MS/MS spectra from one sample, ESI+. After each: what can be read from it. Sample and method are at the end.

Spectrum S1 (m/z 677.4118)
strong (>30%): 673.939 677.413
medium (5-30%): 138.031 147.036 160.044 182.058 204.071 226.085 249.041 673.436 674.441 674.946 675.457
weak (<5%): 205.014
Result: No confident formula. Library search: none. Observed at 443 s.

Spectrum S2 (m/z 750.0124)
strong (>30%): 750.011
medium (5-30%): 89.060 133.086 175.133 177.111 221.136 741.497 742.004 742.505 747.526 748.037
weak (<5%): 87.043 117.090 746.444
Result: By mass alone: 133.086 C6H13O3+, 89.060 C4H9O2+, 87.043 C4H7O2+. Often a marker: 133.086 (polyethylene glycol unit), 89.060 (polyethylene glycol unit); isomers are possible. No confident formula. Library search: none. Observed at 474 s.

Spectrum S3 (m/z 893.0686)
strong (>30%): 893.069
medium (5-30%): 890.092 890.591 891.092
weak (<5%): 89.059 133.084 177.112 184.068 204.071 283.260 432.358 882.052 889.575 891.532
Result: By mass alone: 89.059 C4H9O2+. Often a marker: 89.059 (polyethylene glycol unit); isomers are possible. No confident formula. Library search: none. Observed at 435 s.

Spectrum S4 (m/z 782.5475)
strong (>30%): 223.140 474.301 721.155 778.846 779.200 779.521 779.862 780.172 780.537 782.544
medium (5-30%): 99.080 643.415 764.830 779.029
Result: By mass alone: 99.080 C6H11O+. No confident formula. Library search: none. Observed at 599 s.

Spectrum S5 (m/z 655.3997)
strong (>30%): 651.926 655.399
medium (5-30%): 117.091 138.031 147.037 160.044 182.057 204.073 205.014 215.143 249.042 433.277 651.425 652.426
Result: By mass alone: 117.091 C6H13O2+. No confident formula. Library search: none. Observed at 445 s.
